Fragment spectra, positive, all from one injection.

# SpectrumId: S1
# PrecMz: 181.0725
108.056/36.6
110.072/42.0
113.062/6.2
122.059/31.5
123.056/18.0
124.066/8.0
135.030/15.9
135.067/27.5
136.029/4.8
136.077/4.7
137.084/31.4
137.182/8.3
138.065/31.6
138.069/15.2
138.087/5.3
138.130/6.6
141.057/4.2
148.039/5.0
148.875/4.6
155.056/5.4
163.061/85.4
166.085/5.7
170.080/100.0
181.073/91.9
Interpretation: C7H9N4O2+; most likely C7H8N4O2 as [M+H]+. No structure assigned. It comes off at 1.9 min. CE 15.
Candidates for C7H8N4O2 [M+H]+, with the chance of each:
  Theobromine, Cn1cnc2c1c(=O)[nH]c(=O)n2C, p=22%
  something else, p=78%
Peak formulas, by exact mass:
  m/z 181.073 C7H9N4O2+ precursor
  m/z 163.061 C7H7N4O+ (loss of H2O)
  m/z 155.056 C5H7N4O2+ (loss of C2H2)
  m/z 138.065 C6H8N3O+ (loss of HNCO)
  m/z 135.067 C6H7N4+ (loss of CH2O2)
  m/z 135.030 C5H3N4O+ (loss of C2H6O)
  m/z 123.056 C6H7N2O+ (loss of CH2N2O)
  m/z 110.072 C5H8N3+ (loss of C2HNO2)
  m/z 108.056 C5H6N3+ (loss of C2H3NO2)

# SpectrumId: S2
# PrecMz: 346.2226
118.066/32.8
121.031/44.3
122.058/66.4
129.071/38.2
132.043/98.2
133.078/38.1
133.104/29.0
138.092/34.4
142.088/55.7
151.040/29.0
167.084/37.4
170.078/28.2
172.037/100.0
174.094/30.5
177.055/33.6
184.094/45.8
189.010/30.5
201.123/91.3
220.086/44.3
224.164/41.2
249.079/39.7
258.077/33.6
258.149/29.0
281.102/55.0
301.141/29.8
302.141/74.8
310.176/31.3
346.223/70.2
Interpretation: Fragments with one fitting formula: 142.088 C7H12NO2+, 129.071 C10H9+, 118.066 C8H8N+. It comes off at 1.9 min. CE 15.

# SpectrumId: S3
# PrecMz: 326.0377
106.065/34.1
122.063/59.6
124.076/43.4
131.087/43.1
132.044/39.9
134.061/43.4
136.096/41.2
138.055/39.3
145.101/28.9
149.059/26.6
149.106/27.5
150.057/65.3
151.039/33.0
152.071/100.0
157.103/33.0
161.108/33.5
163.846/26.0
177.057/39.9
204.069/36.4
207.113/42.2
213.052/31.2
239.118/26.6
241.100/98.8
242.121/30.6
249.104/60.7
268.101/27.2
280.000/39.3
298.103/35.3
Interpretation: Composition C11H12N5O3S2+; not identified further. This scan alone may not settle the call. It comes off at 2.0 min. CE 15.

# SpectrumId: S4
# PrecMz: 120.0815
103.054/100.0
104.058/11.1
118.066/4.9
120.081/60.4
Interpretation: Composition C8H10N+; not identified further. This scan alone may not settle the call. It comes off at 1.8 min. CE 15.
Peak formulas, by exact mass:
  m/z 120.081 C8H10N+ precursor
  m/z 103.054 C8H7+ (loss of NH3)

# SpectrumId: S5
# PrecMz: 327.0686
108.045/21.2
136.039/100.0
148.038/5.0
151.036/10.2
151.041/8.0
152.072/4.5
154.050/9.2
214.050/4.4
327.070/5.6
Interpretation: Ion formula probably C12H16NaO9+. This spectrum alone may not be enough to confirm it. Some main peaks are unassigned, so the spectrum may be mixed. It comes off at 1.9 min. CE 15.

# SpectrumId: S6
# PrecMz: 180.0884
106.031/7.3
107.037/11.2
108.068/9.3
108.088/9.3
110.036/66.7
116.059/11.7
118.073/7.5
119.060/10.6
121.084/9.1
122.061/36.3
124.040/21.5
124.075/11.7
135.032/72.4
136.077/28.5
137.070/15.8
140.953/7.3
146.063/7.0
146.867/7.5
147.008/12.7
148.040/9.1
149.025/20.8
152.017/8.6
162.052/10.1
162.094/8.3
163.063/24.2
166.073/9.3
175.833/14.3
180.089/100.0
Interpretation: Composition C7H10N5O+; not identified further. This scan alone may not settle the call. It comes off at 1.7 min. CE 15.

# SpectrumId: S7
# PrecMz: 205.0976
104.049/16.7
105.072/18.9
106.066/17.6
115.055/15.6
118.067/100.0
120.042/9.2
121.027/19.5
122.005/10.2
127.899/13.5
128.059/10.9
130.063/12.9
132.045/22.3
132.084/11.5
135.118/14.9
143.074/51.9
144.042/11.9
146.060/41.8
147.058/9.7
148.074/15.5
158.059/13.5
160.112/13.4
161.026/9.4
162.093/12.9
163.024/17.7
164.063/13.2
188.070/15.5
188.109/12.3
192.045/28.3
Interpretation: Composition C11H13N2O2+; not identified further. Some main peaks are unassigned, so the spectrum may be mixed. It comes off at 2.0 min. CE 15.

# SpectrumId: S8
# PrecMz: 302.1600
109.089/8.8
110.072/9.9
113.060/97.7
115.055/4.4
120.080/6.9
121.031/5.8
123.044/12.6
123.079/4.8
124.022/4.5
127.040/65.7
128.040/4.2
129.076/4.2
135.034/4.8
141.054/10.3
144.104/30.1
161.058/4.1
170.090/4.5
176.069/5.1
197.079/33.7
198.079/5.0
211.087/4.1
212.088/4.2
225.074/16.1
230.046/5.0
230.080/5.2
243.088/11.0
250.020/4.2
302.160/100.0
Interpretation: Ion formula probably C14H24NO6+. This scan alone may not settle the call. It comes off at 1.8 min. CE 15.
Peak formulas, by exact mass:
  m/z 302.160 C14H24NO6+ precursor
  m/z 243.088 C11H15O6+ (loss of C3H9N)
  m/z 197.079 C10H13O4+
  m/z 141.054 C7H9O3+
  m/z 127.040 C6H7O3+
  m/z 123.044 C7H7O2+
  m/z 120.080 C8H10N+
  m/z 115.055 C9H7+
  m/z 113.060 C6H9O2+

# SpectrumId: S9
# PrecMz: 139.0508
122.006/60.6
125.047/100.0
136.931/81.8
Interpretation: Ion formula probably C6H7N2O2+. It comes off at 1.6 min. CE 15.

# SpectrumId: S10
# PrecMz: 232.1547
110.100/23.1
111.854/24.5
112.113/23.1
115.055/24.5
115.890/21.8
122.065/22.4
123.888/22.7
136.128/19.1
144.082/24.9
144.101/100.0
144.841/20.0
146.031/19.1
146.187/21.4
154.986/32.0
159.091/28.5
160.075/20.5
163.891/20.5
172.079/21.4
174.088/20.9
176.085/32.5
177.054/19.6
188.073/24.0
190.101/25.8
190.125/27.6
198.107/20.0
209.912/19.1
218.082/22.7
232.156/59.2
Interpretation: Ion formula probably C11H22NO4+. This scan alone may not settle the call. Some main peaks are unassigned, so the spectrum may be mixed. It comes off at 1.9 min. CE 15.

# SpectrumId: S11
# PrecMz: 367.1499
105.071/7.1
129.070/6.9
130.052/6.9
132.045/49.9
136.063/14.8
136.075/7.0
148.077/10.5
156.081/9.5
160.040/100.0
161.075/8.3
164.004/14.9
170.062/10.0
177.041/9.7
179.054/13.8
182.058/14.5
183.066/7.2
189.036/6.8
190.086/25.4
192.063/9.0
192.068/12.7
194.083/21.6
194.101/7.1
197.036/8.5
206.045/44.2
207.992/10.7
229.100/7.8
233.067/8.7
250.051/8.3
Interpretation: [M+H]+ of C17H22N2O7; a weak lead is 1-beta-D-Glucopyranosyl-L-tryptophan, NC(Cc1cn(C2OC(CO)C(O)C(O)C2O)c2ccccc12)C(=O)O or something close to it. This scan alone may not settle the call. It comes off at 1.8 min. CE 15.
Candidates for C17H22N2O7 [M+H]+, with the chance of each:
  Tryptophan 2-C-mannoside, NC(Cc1c(C2OC(CO)C(O)C(O)C2O)[nH]c2ccccc12)C(=O)O, p=9%
  1-beta-D-Glucopyranosyl-L-tryptophan, NC(Cc1cn(C2OC(CO)C(O)C(O)C2O)c2ccccc12)C(=O)O, p=5%
  something else, p=86%
Peak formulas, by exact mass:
  m/z 250.051 C15H8NO3+
  m/z 233.067 C9H13O7+
  m/z 206.045 C10H8NO4+
  m/z 194.101 C7H16NO5+
  m/z 190.086 C11H12NO2+
  m/z 183.066 C9H11O4+
  m/z 179.054 C6H11O6+
  m/z 160.040 C9H6NO2+
  m/z 156.081 C11H10N+
  m/z 148.077 C9H10NO+
  m/z 136.075 C8H10NO+
  m/z 132.045 C8H6NO+
  m/z 129.070 C10H9+
  m/z 105.071 C8H9+

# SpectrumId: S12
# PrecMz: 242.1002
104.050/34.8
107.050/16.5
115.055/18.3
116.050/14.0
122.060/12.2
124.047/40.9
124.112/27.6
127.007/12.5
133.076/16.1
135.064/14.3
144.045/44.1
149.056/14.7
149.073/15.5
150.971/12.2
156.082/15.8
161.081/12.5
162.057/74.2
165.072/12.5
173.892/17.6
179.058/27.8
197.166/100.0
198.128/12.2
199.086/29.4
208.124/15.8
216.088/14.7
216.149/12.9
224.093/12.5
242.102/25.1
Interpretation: Ion formula probably C9H17NNaO5+. This ion alone may not settle the call. Some main peaks are unassigned, so the spectrum may be mixed. It comes off at 1.8 min. CE 15.

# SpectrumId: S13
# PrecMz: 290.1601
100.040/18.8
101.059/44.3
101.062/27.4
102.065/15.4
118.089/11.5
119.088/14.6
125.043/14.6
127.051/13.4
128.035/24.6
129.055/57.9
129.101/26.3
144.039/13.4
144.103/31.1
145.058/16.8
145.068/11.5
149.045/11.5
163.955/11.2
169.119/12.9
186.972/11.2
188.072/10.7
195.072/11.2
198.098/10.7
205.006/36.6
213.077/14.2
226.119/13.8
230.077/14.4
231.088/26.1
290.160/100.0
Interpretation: Ion formula probably C13H24NO6+. This scan alone may not settle the call. It comes off at 1.7 min. CE 15.

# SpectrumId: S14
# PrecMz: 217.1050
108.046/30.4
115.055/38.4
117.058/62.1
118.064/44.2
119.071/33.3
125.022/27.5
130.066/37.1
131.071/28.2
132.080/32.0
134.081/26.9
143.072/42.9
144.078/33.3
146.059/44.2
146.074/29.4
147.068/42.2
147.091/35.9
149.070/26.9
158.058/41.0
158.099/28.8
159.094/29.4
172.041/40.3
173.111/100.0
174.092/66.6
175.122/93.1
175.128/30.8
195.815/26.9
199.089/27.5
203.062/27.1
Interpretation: Fragments with one fitting formula: 119.071 C5H11O3+, 115.055 C9H7+. It comes off at 1.9 min. CE 15.

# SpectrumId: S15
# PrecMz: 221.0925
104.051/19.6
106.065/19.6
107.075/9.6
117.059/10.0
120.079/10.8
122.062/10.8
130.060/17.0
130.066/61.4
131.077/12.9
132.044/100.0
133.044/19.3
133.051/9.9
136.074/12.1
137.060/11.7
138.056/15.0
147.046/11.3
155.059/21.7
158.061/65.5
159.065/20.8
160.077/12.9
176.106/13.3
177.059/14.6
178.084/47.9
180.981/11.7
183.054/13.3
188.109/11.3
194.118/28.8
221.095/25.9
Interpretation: Ion formula probably C11H13N2O3+. It comes off at 1.6 min. CE 15.
Peak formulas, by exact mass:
  m/z 221.095 C11H13N2O3+ precursor
  m/z 160.077 C10H10NO+ (loss of CH3NO2)
  m/z 158.061 C10H8NO+ (loss of CH5NO2)
  m/z 155.059 C10H7N2+ (loss of CH6O3)
  m/z 138.056 C7H8NO2+ (loss of C4H5NO)
  m/z 137.060 C8H9O2+ (loss of C3H4N2O)
  m/z 132.044 C8H6NO+ (loss of C3H7NO2)
  m/z 130.066 C9H8N+ (loss of C2H5NO3)
  m/z 106.065 C7H8N+
  m/z 104.051 C7H6N+

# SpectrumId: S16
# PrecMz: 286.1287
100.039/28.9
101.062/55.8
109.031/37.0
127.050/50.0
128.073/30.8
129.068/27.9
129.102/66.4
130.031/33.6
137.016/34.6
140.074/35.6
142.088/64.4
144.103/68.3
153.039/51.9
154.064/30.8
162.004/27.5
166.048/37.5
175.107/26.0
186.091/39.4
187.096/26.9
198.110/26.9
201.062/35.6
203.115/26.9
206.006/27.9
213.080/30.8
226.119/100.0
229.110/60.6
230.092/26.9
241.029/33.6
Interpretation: Ion formula probably C13H20NO6+. This scan alone may not settle the call. Some main peaks are unassigned, so the spectrum may be mixed. It comes off at 1.7 min. CE 15.

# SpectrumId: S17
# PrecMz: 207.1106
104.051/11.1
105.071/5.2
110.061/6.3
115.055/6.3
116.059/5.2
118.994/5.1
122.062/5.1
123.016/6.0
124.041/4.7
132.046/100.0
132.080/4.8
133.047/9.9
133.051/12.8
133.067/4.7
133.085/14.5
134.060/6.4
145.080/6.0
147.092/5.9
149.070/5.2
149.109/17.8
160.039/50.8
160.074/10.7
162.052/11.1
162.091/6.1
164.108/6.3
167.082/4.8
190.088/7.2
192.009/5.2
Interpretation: Mass differences fit C2H7N to 162.052. Fragments with one fitting formula: 110.061 C6H8NO+. It comes off at 2.0 min. CE 15.

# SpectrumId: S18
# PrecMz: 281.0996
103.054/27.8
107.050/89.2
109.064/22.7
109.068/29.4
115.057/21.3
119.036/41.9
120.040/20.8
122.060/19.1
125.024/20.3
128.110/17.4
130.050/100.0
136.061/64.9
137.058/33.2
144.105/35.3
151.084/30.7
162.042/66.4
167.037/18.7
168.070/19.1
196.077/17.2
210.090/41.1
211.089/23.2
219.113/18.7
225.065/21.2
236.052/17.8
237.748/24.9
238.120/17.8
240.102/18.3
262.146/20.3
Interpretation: C10H13N6O4+; most likely C10H12N6O4 as [M+H]+. No structure assigned. This scan alone may not settle the call. It comes off at 2.0 min. CE 15.
Candidates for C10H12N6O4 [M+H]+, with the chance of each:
  3-hydroxy-2-(7H-purin-6-ylcarbamoylamino)butanoic acid, CC(O)C(NC(=O)Nc1ncnc2nc[nH]c12)C(=O)O, p=15%
  something else, p=85%
Peak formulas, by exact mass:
  m/z 162.042 C6H4N5O+
  m/z 130.050 C5H8NO3+
  m/z 125.024 C6H5O3+
  m/z 122.060 C7H8NO+
  m/z 119.036 C5H3N4+

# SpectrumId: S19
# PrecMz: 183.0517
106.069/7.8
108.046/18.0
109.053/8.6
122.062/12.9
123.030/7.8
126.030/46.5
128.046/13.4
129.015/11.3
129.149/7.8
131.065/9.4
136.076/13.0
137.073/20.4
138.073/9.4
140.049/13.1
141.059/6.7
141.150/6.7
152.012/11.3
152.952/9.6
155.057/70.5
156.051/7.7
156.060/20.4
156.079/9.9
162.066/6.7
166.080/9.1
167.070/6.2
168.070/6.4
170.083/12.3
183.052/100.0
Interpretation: [M+H]+ of C6H6N4O3; best candidate, uncertain: 1-methyluric acid, Cn1c(=O)[nH]c2[nH]c(=O)[nH]c2c1=O. It comes off at 1.7 min. CE 15.

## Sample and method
Mass spectrometer: Waters SYNAPT G2-S
